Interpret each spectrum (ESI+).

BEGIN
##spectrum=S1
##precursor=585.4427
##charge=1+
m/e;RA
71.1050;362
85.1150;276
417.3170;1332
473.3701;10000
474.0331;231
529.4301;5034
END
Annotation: Tentative composition C37H62O3P+. A better scan would help confirm this. Much of the strong signal is not assigned to this ion. Observed at 25.7 min.

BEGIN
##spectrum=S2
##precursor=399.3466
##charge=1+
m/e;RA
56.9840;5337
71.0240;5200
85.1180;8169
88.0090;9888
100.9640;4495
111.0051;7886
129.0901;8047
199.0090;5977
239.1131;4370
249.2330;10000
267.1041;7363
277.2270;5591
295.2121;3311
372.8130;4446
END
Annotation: Tentative composition C24H47O4+. Much of the strong signal is not assigned to this ion. Observed at 25.8 min.

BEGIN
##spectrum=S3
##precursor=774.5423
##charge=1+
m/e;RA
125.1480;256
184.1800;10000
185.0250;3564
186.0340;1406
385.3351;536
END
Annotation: Tentative composition C45H77NO7P+. A better scan would help confirm this. Much of the strong signal is not assigned to this ion. Observed at 25.8 min.

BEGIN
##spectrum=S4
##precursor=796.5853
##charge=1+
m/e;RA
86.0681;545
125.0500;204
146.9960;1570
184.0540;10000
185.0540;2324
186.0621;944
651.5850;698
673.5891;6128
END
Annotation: Tentative composition C45H83NO8P+. Much of the strong signal is not assigned to this ion. Observed at 25.8 min.

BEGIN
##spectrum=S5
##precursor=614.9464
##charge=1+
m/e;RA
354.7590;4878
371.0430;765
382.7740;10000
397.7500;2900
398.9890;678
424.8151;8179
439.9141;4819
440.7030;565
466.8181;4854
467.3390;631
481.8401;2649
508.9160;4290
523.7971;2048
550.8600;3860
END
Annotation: Likely inorganic or metal-containing ion. Observed at 25.8 min.

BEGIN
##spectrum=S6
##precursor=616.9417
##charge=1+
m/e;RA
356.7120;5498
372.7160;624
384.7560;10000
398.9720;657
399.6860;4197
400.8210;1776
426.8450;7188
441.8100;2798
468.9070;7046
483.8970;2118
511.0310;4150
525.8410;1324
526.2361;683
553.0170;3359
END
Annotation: Likely inorganic or metal-containing ion. Observed at 25.8 min.

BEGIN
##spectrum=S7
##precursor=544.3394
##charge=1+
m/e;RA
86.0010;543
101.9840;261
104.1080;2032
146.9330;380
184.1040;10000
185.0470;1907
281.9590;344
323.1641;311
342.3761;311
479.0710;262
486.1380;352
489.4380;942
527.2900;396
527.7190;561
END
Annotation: Tentative composition C28H51NO7P+. A better scan would help confirm this. Much of the strong signal is not assigned to this ion. Observed at 25.8 min.

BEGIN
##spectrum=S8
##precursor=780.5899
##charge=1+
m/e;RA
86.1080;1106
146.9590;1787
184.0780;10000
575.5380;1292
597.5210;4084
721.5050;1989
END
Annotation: Tentative composition C45H83NO7P+. A better scan would help confirm this. Much of the strong signal is not assigned to this ion. Observed at 25.8 min.

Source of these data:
Organism: Homo sapiens
Acquired on: Orbitrap Eclipse
Study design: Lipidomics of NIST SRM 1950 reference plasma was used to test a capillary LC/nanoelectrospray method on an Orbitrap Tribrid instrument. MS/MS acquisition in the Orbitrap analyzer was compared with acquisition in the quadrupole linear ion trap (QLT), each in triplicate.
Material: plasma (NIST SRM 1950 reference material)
Method: MS/MS in quadrupole linear ion trap
Title: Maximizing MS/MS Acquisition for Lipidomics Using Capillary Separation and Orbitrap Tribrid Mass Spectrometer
